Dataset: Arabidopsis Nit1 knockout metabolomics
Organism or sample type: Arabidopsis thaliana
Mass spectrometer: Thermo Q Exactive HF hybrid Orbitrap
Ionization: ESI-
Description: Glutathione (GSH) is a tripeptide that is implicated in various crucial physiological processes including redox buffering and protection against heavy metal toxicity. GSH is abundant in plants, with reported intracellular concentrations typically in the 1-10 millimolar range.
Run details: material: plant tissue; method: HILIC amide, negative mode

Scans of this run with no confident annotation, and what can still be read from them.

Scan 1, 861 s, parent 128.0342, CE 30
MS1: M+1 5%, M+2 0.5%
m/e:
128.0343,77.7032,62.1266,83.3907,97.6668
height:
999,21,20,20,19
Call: Ion formula C5H6NO3-; adduct and structure open. This scan alone may not settle the call.

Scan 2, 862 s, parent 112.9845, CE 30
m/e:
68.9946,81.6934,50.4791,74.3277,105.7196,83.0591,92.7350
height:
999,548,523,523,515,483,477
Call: Ion formula C2F3O2-; adduct and structure open. This scan alone may not settle the call. Much of the strong signal is not assigned to this ion.

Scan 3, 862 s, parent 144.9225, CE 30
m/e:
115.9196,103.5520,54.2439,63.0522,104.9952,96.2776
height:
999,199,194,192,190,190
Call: Likely inorganic or metal-containing ion. This scan alone may not settle the call. Estimated probability 0.78.

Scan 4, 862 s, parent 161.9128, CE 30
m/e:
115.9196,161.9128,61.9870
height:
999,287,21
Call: Likely inorganic or metal-containing ion. Estimated probability 0.65.

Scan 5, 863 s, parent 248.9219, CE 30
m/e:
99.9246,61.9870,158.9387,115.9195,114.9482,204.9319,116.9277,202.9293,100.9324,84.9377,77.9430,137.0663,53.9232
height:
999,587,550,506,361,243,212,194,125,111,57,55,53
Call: Likely inorganic or metal-containing ion. Estimated probability 0.80.

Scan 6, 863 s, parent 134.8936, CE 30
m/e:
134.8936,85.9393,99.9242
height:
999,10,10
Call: Likely inorganic or metal-containing ion. This scan alone may not settle the call. Estimated probability 0.77.

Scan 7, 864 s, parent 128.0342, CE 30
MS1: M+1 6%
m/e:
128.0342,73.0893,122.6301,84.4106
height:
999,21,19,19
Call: Ion formula probably C5H6NO3-. This scan alone may not settle the call.

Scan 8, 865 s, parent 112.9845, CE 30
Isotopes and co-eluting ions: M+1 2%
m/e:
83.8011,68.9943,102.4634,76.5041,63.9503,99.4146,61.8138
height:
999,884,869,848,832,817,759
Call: Ion formula C2F3O2-; adduct and structure open. This scan alone may not settle the call. Much of the strong signal is not assigned to this ion.

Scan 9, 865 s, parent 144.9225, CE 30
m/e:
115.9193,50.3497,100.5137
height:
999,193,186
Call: Likely inorganic or metal-containing ion. This scan alone may not settle the call. Estimated probability 0.75.

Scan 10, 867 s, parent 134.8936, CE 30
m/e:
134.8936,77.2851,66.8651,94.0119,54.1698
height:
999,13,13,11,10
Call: Likely inorganic or metal-containing ion. This scan alone may not settle the call. Estimated probability 0.74.

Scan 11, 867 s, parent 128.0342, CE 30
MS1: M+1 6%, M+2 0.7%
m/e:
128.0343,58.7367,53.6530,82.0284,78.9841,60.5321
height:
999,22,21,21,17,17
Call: Ion formula C5H6NO3-; adduct and structure open. This scan alone may not settle the call.

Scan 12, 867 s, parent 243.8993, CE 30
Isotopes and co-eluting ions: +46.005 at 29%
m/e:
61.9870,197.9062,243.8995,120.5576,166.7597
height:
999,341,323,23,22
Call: Likely inorganic or metal-containing ion. This scan alone may not settle the call. Estimated probability 0.78.

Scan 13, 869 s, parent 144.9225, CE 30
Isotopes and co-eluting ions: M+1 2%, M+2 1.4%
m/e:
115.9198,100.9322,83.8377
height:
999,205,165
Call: Likely inorganic or metal-containing ion. Estimated probability 0.80.

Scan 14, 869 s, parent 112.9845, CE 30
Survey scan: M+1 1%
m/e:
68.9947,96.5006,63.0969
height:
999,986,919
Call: Ion formula C2F3O2-; adduct and structure open. This scan alone may not settle the call. Much of the strong signal is not assigned to this ion.

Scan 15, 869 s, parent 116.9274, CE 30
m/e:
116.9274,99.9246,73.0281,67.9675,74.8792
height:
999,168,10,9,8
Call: Likely inorganic or metal-containing ion. Estimated probability 0.65.
